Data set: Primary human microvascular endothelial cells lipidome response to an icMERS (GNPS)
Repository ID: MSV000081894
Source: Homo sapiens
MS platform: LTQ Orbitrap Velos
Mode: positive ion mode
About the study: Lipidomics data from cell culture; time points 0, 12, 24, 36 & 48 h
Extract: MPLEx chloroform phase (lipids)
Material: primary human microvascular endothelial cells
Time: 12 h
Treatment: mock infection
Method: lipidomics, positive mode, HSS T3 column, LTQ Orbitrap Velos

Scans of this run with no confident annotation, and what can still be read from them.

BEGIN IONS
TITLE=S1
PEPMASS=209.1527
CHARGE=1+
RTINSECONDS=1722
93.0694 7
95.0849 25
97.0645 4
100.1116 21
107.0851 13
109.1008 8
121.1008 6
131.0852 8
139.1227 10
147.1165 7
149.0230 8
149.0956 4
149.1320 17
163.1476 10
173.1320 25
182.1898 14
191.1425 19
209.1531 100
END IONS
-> Ion C13H21O2+, likely [M+H]+ of C13H20O2; structure open.
Annotated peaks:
- 93.0694 = C7H9+ (C6H12O2 lost)
- 95.0849 = C7H11+ (C6H10O2 lost)
- 97.0645 = C6H9O+ (C7H12O lost)
- 107.0851 = C8H11+ (C5H10O2 lost)
- 109.1008 = C8H13+ (C5H8O2 lost)
- 121.1008 = C9H13+ (C4H8O2 lost)
- 131.0852 = C10H11+ (C3H10O2 lost)
- 147.1165 = C11H15+ (C2H6O2 lost)
- 149.0956 = C10H13O+ (C3H8O lost)
- 149.1320 = C11H17+ (C2H4O2 lost)
- 163.1476 = C12H19+ (CH2O2 lost)
- 173.1320 = C13H17+ (2 H2O lost)
- 191.1425 = C13H19O+ (H2O lost)
- 209.1531 = precursor

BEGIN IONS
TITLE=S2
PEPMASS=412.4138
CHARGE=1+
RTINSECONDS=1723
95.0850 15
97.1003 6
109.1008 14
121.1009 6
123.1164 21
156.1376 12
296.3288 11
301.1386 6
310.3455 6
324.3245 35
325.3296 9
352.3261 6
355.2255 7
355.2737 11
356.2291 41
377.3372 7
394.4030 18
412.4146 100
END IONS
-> Best ion formula, uncertain: C26H54NO2+. Another ion of the same compound would help confirm this.
Annotated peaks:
- 95.0850 = C7H11+
- 97.1003 = C7H13+
- 109.1008 = C8H13+
- 121.1009 = C9H13+
- 123.1164 = C9H15+
- 156.1376 = C9H18NO+
- 296.3288 = C20H42N+ (C6H12O2 lost)
- 310.3455 = C21H44N+ (C5H10O2 lost)
- 324.3245 = C21H42NO+ (C5H12O lost)
- 394.4030 = C26H52NO+ (H2O lost)
- 412.4146 = precursor

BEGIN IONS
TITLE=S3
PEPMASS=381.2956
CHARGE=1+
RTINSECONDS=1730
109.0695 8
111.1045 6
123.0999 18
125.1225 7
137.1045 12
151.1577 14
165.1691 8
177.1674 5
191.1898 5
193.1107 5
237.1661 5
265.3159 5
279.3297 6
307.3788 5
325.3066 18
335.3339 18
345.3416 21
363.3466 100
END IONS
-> Best ion formula, uncertain: C21H42NaO4+. A better scan would help confirm this.

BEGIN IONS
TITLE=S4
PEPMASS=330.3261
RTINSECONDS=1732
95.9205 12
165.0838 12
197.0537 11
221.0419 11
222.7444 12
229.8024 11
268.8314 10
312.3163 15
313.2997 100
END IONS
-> Precursor loses NH3 to 313.2997, H2O to 312.3163.

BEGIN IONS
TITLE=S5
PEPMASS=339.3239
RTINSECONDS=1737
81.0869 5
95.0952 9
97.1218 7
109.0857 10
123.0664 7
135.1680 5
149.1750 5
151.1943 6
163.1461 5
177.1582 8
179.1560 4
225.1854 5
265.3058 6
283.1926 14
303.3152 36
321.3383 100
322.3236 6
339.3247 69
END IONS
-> Composition C22H43O2+; not identified further. A better scan would help confirm this. Some main peaks are unassigned, so the spectrum may be mixed.

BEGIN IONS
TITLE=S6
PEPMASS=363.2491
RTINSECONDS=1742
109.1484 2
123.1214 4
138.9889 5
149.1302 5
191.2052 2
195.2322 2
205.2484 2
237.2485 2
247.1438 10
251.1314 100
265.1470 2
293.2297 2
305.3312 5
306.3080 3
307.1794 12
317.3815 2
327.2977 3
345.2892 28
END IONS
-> Composition C20H36NaO4+; not identified further. A better scan would help confirm this.

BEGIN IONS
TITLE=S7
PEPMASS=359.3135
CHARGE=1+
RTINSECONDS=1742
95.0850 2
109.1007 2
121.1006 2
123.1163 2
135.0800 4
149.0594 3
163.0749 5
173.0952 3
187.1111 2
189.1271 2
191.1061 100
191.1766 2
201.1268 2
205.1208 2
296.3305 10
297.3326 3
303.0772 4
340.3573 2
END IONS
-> Best ion formula, uncertain: C21H43O4+. A better scan would help confirm this.

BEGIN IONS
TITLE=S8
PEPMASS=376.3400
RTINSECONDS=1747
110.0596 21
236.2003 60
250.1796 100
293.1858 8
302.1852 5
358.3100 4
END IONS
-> Best ion formula, uncertain: C21H46NO4+. Another ion of the same compound would help confirm this.

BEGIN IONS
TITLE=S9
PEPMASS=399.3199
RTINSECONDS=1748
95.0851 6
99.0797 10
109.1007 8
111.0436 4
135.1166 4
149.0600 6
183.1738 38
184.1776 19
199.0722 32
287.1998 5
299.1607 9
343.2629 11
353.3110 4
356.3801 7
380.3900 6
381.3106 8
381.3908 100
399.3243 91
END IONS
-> By mass alone: 109.1007 C8H13+, 95.0851 C7H11+.

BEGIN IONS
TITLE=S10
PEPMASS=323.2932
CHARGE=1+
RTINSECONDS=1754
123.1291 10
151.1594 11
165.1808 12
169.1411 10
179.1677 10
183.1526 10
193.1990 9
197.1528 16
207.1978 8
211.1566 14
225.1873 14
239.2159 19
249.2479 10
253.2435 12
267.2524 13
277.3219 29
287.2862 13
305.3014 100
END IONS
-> Composition C21H39O2+; not identified further. A better scan would help confirm this. Some main peaks are unassigned, so the spectrum may be mixed.

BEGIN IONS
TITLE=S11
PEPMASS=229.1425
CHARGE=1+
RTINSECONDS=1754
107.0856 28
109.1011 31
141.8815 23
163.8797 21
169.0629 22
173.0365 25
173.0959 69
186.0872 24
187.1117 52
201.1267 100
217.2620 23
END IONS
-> By mass alone: 109.1011 C8H13+, 107.0856 C8H11+.

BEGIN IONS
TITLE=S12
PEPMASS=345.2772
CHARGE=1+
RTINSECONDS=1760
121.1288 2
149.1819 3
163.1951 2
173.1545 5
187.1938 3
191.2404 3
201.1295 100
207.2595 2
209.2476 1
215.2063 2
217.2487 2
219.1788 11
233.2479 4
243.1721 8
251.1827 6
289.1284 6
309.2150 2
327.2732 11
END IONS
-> Composition C23H37O2+; not identified further. A better scan would help confirm this. Some main peaks are unassigned, so the spectrum may be mixed.

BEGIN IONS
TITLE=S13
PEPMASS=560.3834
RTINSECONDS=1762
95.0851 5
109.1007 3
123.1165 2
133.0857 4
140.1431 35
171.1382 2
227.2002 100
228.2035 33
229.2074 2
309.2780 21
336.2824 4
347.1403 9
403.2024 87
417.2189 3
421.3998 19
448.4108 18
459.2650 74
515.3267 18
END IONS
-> Precursor loses C2H7N to 515.3267. By mass alone: 140.1431 C9H18N+.

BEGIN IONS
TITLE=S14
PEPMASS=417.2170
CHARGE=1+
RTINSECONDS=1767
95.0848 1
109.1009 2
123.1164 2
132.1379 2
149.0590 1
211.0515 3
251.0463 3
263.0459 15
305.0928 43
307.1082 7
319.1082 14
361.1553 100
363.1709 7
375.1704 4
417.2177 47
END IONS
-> Precursor loses C4H8 to 361.1553. Formula candidates: C24H34O4P+ (96% of fragment height).

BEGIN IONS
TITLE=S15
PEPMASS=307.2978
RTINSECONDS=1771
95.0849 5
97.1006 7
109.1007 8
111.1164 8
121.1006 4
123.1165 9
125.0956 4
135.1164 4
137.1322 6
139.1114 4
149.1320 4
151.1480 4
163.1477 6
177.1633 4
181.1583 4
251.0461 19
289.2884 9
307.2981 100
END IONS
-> Composition C21H39O+; not identified further.
Annotated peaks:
- 95.0849 = C7H11+
- 97.1006 = C7H13+
- 109.1007 = C8H13+ (C13H26O lost)
- 111.1164 = C8H15+ (C13H24O lost)
- 121.1006 = C9H13+ (C12H26O lost)
- 123.1165 = C9H15+ (C12H24O lost)
- 125.0956 = C8H13O+ (C13H26 lost)
- 135.1164 = C10H15+ (C11H24O lost)
- 137.1322 = C10H17+ (C11H22O lost)
- 139.1114 = C9H15O+ (C12H24 lost)
- 149.1320 = C11H17+ (C10H22O lost)
- 151.1480 = C11H19+ (C10H20O lost)
- 163.1477 = C12H19+ (C9H20O lost)
- 177.1633 = C13H21+ (C8H18O lost)
- 181.1583 = C12H21O+ (C9H18 lost)
- 289.2884 = C21H37+ (H2O lost)
- 307.2981 = precursor

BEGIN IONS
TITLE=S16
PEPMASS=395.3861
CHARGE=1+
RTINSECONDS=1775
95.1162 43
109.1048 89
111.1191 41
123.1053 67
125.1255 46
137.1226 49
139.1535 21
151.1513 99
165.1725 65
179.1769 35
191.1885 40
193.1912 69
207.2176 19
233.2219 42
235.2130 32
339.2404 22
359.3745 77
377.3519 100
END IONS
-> Composition C26H51O2+; not identified further. A better scan would help confirm this. Some main peaks are unassigned, so the spectrum may be mixed.

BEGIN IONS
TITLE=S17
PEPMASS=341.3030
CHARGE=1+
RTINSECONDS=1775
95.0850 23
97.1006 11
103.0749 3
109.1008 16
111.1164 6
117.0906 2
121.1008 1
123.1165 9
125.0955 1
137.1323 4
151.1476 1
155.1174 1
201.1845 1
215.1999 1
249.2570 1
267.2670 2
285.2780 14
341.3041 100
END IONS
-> Probably MG 18:0, C21H42O4, as [M+H-H2O]+.
Annotated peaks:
- 95.0850 = C7H11+
- 97.1006 = C7H13+
- 103.0749 = C5H11O2+
- 109.1008 = C8H13+
- 111.1164 = C8H15+
- 117.0906 = C6H13O2+
- 121.1008 = C9H13+
- 123.1165 = C9H15+
- 125.0955 = C8H13O+
- 137.1323 = C10H17+
- 151.1476 = C11H19+ (C10H22O3 lost)
- 201.1845 = C12H25O2+ (C9H16O lost)
- 215.1999 = C13H27O2+ (C8H14O lost)
- 249.2570 = C18H33+ (C3H8O3 lost)
- 267.2670 = C18H35O+ (C3H6O2 lost)
- 285.2780 = C18H37O2+ (C3H4O lost)
- 341.3041 = precursor

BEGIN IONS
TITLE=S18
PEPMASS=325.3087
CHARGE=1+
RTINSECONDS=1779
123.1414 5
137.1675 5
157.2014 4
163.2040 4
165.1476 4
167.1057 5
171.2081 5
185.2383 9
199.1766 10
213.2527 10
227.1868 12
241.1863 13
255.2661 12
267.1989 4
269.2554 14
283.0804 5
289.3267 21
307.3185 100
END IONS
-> Composition C21H41O2+; not identified further. A better scan would help confirm this. Some main peaks are unassigned, so the spectrum may be mixed.

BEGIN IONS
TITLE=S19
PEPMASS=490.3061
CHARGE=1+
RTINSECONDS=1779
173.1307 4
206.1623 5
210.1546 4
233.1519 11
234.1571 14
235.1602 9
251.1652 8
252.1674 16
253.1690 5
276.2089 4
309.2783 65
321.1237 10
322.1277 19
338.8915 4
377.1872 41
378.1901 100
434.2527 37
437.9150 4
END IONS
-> Best ion formula, uncertain: C28H45NO4P+. Another ion of the same compound would help confirm this.

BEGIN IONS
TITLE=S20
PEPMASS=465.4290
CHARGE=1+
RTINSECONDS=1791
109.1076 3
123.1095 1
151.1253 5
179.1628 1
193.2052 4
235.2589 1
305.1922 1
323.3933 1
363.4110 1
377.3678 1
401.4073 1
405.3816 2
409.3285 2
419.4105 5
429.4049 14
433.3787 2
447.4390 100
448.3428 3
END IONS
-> Composition C30H57O3+; not identified further. A better scan would help confirm this. Some main peaks are unassigned, so the spectrum may be mixed.

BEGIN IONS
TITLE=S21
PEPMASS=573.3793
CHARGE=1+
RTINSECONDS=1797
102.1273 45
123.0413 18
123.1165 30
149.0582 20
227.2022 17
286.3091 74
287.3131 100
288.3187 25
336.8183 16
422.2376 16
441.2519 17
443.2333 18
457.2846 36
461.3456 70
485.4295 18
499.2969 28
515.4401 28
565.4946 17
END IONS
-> By mass alone: 123.1165 C9H15+, 102.1273 C6H16N+.

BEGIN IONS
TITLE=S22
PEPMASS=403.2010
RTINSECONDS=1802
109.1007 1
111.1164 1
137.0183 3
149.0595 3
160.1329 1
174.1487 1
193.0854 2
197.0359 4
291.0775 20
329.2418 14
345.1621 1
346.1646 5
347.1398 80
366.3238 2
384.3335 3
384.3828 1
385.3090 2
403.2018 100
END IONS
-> Best ion formula, uncertain: C23H32O4P+.
Candidates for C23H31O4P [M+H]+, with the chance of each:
- Cc1cc2c(c(C(C)(C)C)c1)OP(=O)(O)Oc1c(cc(C)cc1C(C)(C)C)C2: 0.16
- other: 0.84
Annotated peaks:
- 197.0359 = C9H10O3P+
- 291.0775 = C15H16O4P+ (C8H16 lost)
- 347.1398 = C19H24O4P+ (C4H8 lost)
- 403.2018 = precursor

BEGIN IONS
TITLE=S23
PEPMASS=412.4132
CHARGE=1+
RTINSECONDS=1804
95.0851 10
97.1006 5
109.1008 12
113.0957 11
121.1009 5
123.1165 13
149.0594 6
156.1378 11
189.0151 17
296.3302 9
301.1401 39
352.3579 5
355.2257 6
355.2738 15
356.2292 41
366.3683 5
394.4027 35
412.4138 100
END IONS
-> Composition C26H54NO2+; not identified further. A better scan would help confirm this.

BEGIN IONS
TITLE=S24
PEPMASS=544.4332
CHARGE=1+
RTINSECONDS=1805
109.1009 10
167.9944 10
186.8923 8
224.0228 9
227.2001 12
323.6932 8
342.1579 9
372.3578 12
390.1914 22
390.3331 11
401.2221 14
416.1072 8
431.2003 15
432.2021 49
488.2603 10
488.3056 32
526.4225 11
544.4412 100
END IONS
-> Precursor loses H2O to 526.4225. By mass alone: 109.1009 C8H13+.

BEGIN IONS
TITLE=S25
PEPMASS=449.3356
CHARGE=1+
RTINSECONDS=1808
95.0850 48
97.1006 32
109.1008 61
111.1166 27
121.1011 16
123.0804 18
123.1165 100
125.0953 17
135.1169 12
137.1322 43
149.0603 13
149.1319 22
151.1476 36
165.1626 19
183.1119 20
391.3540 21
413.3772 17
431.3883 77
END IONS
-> By mass alone: 165.1626 C12H21+, 151.1476 C11H19+, 149.1319 C11H17+, 137.1322 C10H17+, 135.1169 C10H15+, 123.1165 C9H15+, 123.0804 C8H11O+, 121.1011 C9H13+, 111.1166 C8H15+, 109.1008 C8H13+, 97.1006 C7H13+, 95.0850 C7H11+.
